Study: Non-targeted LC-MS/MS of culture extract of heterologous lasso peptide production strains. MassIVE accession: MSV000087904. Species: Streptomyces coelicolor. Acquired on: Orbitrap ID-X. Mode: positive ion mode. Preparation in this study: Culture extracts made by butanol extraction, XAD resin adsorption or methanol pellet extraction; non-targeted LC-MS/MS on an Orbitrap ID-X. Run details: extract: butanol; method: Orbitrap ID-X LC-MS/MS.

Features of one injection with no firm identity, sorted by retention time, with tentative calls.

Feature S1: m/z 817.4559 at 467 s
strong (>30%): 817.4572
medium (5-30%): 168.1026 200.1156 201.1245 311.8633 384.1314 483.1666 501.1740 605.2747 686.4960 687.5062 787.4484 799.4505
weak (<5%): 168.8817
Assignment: Fragments with one fitting formula: 168.1026 C9H14NO2+.

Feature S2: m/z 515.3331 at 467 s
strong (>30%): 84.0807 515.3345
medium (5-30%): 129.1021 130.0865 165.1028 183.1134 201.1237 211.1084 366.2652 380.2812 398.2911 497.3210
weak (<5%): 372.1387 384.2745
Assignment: Tentative composition C26H47N2O8+. (p = 0.83).
Chance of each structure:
0.04 CC1CCC(C)C(O)(C(=O)C(=O)N2CCCCC2C(=O)OC(C)C(C)CC2CCC(O)C(O)C2)O1 as [M+NH4]+
0.03 CC=C(C)C(=O)OC1CC(O)C(OC(C)CCCCCCC(=O)NC(CCCCN)C(=O)O)OC1C as [M+H]+ (in silico)
0.03 COC1CC(CC(C)COC(=O)C2CCCCN2C(=O)C(=O)C2(O)OC(C)CCC2C)CCC1O as [M+NH4]+
0.90 something else

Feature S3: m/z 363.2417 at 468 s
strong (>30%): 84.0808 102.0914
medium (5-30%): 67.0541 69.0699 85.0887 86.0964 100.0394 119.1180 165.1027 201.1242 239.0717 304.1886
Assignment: Fragments with one fitting formula: 119.1180 C5H15N2O+, 102.0914 C5H12NO+, 86.0964 C5H12N+, 84.0808 C5H10N+, 69.0699 C5H9+. Possible markers: 84.0808 (lysine or pipecolate immonium).

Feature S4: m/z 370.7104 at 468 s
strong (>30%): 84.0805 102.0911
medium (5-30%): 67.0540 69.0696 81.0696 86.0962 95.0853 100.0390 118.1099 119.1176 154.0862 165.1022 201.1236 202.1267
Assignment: Fragments with one fitting formula: 165.1022 C9H13N2O+, 100.0390 C4H6NO2+, 95.0853 C7H11+, 86.0962 C5H12N+, 84.0805 C5H10N+. Possible markers: 84.0805 (lysine or pipecolate immonium).

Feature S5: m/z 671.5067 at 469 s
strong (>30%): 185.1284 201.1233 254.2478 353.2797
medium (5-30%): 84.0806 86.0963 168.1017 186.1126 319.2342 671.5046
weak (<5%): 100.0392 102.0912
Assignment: Fragments with one fitting formula: 86.0963 C5H12N+, 84.0806 C5H10N+.

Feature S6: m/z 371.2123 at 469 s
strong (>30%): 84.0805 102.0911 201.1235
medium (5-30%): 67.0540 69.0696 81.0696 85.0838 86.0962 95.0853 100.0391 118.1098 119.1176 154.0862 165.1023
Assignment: Fragments with one fitting formula: 165.1023 C9H13N2O+, 119.1176 C5H15N2O+, 100.0391 C4H6NO2+, 95.0853 C7H11+, 84.0805 C5H10N+. Possible markers: 84.0805 (lysine or pipecolate immonium). Candidate ion formulas, none certain: C17H31N4O3S+ (93% of fragment height).

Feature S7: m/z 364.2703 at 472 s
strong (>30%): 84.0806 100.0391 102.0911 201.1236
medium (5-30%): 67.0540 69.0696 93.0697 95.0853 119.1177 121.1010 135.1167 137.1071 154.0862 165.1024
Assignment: Tentative composition C18H38NO6+. The call may need more than this one scan. (p = 0.56)

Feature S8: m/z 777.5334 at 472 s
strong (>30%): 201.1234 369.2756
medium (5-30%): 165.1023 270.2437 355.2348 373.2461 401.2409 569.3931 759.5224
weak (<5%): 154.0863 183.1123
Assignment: Precursor loses H2O to 759.5224. Fragments with one fitting formula: 165.1023 C9H13N2O+.

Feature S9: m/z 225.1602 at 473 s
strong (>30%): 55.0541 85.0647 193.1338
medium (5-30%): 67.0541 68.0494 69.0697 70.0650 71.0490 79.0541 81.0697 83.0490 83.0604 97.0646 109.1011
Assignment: Precursor loses CH4O to 193.1338. Tentative composition C12H21N2O2+. (p = 0.84)

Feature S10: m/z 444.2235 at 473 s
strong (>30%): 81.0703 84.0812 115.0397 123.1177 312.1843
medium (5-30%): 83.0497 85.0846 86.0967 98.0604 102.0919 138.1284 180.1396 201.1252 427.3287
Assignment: Fragments with one fitting formula: 115.0397 C5H7O3+, 86.0967 C5H12N+, 84.0812 C5H10N+, 83.0497 C5H7O+, 81.0703 C6H9+. Possible markers: 84.0812 (lysine or pipecolate immonium).

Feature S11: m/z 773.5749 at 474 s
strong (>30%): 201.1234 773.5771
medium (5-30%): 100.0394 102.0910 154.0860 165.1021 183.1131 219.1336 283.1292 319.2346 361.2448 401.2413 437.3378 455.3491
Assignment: C39H77N6O9+; most likely C39H76N6O9 as [M+H]+. No structure assigned. (p = 0.87).
Chance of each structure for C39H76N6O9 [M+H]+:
0.16 NCCCCCN(O)C(=O)CCC(=O)NCCCCCN(O)C(=O)CCC(=O)NCCCCCN(O)C(=O)CCCCCCCCCCCCCCCO (in silico)
0.84 something else

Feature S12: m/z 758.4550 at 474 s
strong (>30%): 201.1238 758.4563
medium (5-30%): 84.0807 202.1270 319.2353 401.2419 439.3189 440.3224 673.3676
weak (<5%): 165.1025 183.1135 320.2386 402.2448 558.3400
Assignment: Fragments with one fitting formula: 165.1025 C9H13N2O+, 84.0807 C5H10N+. Possible markers: 84.0807 (lysine or pipecolate immonium).

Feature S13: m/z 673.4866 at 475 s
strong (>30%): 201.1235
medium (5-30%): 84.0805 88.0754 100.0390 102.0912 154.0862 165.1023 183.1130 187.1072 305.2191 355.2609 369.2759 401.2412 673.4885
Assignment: C33H65N6O8+; most likely C33H64N6O8 as [M+H]+. No structure assigned. (p = 0.89).
Chance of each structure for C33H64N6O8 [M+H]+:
0.10 CCCCCCCCCC(=O)N(O)CCCCCNC(=O)CCC(=O)N(O)CCCCCNC(=O)CCC(=O)N(O)CCCCCN (in silico)
0.09 CC(C)CCCCCCC(=O)N(O)CCCCCNC(=O)CCC(=O)N(O)CCCCCNC(=O)CCC(=O)N(O)CCCCCN (in silico)
0.81 something else

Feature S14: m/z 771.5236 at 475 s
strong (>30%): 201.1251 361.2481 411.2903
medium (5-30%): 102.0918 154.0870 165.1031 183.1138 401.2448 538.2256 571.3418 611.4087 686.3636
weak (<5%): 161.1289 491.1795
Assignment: Fragments with one fitting formula: 154.0870 C8H12NO2+, 102.0918 C5H12NO+.

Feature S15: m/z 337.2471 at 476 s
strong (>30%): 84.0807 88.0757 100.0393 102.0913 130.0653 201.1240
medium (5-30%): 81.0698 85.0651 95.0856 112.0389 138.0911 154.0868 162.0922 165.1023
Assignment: Tentatively Ornithine-C12:0, CCCCCCCCCCCC(=O)NC(CCCN)C(=O)O or a related isomer (C17H34N2O3, [M+Na]+). This ion alone may not settle the call. (p = 0.64)

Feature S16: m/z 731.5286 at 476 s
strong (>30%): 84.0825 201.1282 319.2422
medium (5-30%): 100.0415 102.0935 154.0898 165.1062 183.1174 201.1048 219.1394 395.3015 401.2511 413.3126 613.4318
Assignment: Tentative composition C36H71N6O9+. (p = 0.61)

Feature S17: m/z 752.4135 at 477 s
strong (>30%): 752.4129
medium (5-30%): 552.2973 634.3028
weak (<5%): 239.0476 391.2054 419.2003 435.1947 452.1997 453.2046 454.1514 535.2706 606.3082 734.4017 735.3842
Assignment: Precursor loses NH3 to 735.3842, H2O to 734.4017.

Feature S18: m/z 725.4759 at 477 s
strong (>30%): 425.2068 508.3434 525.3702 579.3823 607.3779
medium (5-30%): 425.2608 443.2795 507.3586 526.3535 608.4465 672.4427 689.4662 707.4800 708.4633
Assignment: Candidate ion formulas, none certain: C42H65N2O8+ (72% of fragment height).

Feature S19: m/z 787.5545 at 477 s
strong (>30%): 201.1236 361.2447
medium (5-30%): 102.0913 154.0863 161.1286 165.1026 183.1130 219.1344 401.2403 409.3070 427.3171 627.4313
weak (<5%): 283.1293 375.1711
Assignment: Fragments with one fitting formula: 165.1026 C9H13N2O+, 161.1286 C7H17N2O2+, 154.0863 C8H12NO2+, 102.0913 C5H12NO+.

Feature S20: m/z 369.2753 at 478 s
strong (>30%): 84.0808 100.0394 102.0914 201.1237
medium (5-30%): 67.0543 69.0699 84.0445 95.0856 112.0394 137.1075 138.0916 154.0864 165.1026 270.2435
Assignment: C20H37N2O4+; most likely C20H36N2O4 as [M+H]+. No structure assigned. (p = 0.85)

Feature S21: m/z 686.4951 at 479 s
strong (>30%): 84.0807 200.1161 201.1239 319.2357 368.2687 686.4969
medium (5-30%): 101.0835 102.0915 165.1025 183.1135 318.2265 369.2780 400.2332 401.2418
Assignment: Fragments with one fitting formula: 165.1025 C9H13N2O+, 102.0915 C5H12NO+, 84.0807 C5H10N+. Possible markers: 84.0807 (lysine or pipecolate immonium).

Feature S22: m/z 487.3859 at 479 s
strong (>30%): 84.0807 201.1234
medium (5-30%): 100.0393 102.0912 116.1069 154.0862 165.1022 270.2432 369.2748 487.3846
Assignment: Fragments with one fitting formula: 165.1022 C9H13N2O+, 116.1069 C6H14NO+, 102.0912 C5H12NO+, 100.0393 C4H6NO2+, 84.0807 C5H10N+. Possible markers: 84.0807 (lysine or pipecolate immonium). Candidate ion formulas, none certain: C25H51N4O5+ (100% of fragment height). Top candidate: [M+H]+ of C25H50N4O5.

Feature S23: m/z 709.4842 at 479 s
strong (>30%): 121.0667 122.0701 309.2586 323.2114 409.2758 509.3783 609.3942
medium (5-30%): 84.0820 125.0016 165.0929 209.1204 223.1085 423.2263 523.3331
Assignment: Tentative composition C34H66N6NaO8+. This ion alone may not settle the call. (p = 0.59)

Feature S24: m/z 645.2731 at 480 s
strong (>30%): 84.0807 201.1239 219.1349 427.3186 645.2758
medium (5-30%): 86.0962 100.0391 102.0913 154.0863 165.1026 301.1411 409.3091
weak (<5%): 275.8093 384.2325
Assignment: Fragments with one fitting formula: 165.1026 C9H13N2O+, 154.0863 C8H12NO2+, 102.0913 C5H12NO+, 86.0962 C5H12N+, 84.0807 C5H10N+. Possible markers: 84.0807 (lysine or pipecolate immonium).

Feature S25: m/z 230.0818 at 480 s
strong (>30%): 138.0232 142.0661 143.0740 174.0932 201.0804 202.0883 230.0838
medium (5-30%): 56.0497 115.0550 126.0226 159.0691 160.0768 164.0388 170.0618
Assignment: Fragments with one fitting formula: 56.0497 C3H6N+.

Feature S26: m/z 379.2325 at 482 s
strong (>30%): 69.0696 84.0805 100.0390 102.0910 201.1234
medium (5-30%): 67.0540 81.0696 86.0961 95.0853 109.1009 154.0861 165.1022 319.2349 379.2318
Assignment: Fragments with one fitting formula: 100.0390 C4H6NO2+, 95.0853 C7H11+, 86.0961 C5H12N+, 84.0805 C5H10N+, 69.0696 C5H9+. Possible markers: 86.0961 (leucine or isoleucine immonium), 84.0805 (lysine or pipecolate immonium).

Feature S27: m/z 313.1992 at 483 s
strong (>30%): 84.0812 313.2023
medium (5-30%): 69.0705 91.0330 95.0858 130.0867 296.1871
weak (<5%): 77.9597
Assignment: Fragments with one fitting formula: 95.0858 C7H11+, 84.0812 C5H10N+, 69.0705 C5H9+. Possible markers: 84.0812 (lysine or pipecolate immonium).

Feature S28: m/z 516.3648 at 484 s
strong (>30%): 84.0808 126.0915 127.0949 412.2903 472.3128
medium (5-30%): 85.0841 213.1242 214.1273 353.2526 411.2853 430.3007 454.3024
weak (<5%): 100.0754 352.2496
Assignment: Fragments with one fitting formula: 126.0915 C7H12NO+, 84.0808 C5H10N+. Possible markers: 84.0808 (lysine or pipecolate immonium).

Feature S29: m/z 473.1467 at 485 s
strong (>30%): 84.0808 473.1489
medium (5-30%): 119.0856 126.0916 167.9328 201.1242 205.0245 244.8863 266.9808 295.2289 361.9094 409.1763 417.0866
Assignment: Fragments with one fitting formula: 126.0916 C7H12NO+, 119.0856 C9H11+, 84.0808 C5H10N+. Possible markers: 84.0808 (lysine or pipecolate immonium).
